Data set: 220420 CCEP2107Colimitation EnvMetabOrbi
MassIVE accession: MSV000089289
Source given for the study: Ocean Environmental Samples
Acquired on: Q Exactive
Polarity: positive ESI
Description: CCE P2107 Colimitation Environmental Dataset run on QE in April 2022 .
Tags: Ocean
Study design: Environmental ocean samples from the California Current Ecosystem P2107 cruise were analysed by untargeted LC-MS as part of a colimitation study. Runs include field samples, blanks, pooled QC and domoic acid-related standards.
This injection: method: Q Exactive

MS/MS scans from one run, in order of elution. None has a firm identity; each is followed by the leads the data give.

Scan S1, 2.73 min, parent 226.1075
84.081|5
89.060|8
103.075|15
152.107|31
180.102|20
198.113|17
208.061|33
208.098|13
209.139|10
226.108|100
C11H16NO4+; most likely C11H15NO4 as [M+H]+. No structure assigned.
Fragment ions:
  226.108 C11H16NO4+ (precursor)
  208.098 C11H14NO3+ (H2O lost)
  198.113 C10H16NO3+ (CO lost)
  180.102 C10H14NO2+ (CH2O2 lost)
  152.107 C9H14NO+ (C2H2O3 lost)
  103.075 C5H11O2+
  89.060 C4H9O2+
  84.081 C5H10N+

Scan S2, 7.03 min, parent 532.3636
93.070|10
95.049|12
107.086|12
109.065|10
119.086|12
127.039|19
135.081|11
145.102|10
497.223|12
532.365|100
Best ion formula, uncertain: C31H50NO6+.
Fragment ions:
  532.365 C31H50NO6+ (precursor)
  145.102 C11H13+
  135.081 C9H11O+
  127.039 C6H7O3+
  119.086 C9H11+
  109.065 C7H9O+
  107.086 C8H11+
  95.049 C6H7O+
  93.070 C7H9+

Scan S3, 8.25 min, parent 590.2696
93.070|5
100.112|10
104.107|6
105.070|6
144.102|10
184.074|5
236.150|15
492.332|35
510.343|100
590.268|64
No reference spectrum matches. No formula scored well. By mass alone: 144.102 C7H14NO2+, 105.070 C8H9+, 104.107 C5H14NO+, 100.112 C6H14N+.

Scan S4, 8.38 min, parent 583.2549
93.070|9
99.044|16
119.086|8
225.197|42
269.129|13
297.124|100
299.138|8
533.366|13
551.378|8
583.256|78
Best ion formula, uncertain: C33H35N4O6+.
Fragment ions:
  583.256 C33H35N4O6+ (precursor)
  297.124 C17H17N2O3+
  269.129 C16H17N2O2+
  225.197 C13H25N2O+
  119.086 C9H11+
  99.044 C5H7O2+
  93.070 C7H9+

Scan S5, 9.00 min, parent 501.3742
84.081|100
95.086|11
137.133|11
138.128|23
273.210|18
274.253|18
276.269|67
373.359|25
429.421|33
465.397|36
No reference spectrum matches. No formula scored well. Neutral losses: HCl to 465.397. By mass alone: 138.128 C9H16N+, 137.133 C10H17+, 95.086 C7H11+, 84.081 C5H10N+.

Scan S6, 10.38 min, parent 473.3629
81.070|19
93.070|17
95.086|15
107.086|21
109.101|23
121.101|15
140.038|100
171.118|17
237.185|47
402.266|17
Ion formula C30H49O4+; adduct and structure open.
Fragment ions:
  237.185 C15H25O2+
  171.118 C13H15+
  121.101 C9H13+
  109.101 C8H13+
  107.086 C8H11+
  95.086 C7H11+
  93.070 C7H9+
  81.070 C6H9+
